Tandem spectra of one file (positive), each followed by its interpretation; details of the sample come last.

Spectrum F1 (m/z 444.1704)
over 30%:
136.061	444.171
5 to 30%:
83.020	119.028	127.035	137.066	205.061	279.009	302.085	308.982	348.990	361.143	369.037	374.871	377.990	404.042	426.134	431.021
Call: Likely formula C17H25N5O9 ([M+H]+, ion C17H26N5O9+). Class: Purine nucleosides. This scan alone may not settle the call. Eluted at 53 s.
Peak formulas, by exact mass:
  444.171 = C17H26N5O9+ (precursor)
  302.085 = C12H16NO8+
  205.061 = C10H9N2O3+

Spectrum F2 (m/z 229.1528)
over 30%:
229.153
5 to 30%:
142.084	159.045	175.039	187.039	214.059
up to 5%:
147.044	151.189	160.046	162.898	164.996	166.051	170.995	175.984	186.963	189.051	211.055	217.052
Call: Ion formula probably C11H21N2O3+. This scan alone may not settle the call. Eluted at 30 s.

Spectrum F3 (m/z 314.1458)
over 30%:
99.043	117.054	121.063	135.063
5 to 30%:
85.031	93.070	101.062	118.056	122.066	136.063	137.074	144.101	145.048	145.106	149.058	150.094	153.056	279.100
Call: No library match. No confident formula. Fragments with one fitting formula: 117.054 C5H9O3+, 93.070 C7H9+. Eluted at 22 s.

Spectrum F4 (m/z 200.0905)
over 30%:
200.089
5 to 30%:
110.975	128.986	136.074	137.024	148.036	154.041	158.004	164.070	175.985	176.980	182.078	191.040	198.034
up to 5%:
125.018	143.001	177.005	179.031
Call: Ion formula C9H14NO4+; adduct and structure open. This scan alone may not settle the call. Eluted at 63 s.

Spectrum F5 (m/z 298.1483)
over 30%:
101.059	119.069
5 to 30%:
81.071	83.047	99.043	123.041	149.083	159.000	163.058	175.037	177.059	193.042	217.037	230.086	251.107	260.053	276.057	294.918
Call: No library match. No confident formula. Neutral losses: C5H8 to 230.086. Fragments with one fitting formula: 119.069 C5H11O3+, 81.071 C6H9+. Eluted at 57 s.

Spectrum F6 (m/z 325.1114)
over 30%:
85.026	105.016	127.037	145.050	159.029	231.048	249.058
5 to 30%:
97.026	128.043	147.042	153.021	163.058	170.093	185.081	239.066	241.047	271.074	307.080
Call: Ion formula probably C12H21O10+. Some main peaks are unassigned, so the spectrum may be mixed. Eluted at 63 s.

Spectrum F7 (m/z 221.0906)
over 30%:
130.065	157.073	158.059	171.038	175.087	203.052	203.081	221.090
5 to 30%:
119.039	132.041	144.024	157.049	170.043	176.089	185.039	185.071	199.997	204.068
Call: Ion formula probably C11H13N2O3+. Eluted at 32 s.
Peak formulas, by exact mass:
  221.090 = C11H13N2O3+ (precursor)
  203.081 = C11H11N2O2+
  185.071 = C11H9N2O+
  175.087 = C10H11N2O+
  158.059 = C10H8NO+
  130.065 = C9H8N+

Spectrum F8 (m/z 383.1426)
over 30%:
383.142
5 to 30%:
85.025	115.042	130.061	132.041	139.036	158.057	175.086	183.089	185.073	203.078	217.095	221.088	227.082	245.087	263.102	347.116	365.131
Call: Likely formula C17H22N2O8 ([M+H]+, ion C17H23N2O8+). This scan alone may not settle the call. Eluted at 37 s.
Peak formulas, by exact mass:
  383.142 = C17H23N2O8+ (precursor)
  365.131 = C17H21N2O7+
  263.102 = C13H15N2O4+
  175.086 = C10H11N2O+
  139.036 = C2H7N2O5+

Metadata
Organism or sample type: Citrus sinensis
Acquired on: maXis 4G
Preparation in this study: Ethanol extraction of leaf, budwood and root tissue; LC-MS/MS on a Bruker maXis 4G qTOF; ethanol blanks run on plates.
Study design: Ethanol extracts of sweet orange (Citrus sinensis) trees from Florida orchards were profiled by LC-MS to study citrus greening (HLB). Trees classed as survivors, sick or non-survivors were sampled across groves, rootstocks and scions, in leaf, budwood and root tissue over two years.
Strain: Temple scion
Material: Leaf
Extract: ethanol
Disease rating: 3
Setting: orchard grove
Genotype: rootstock Cleopatra Mandarin
Dataset: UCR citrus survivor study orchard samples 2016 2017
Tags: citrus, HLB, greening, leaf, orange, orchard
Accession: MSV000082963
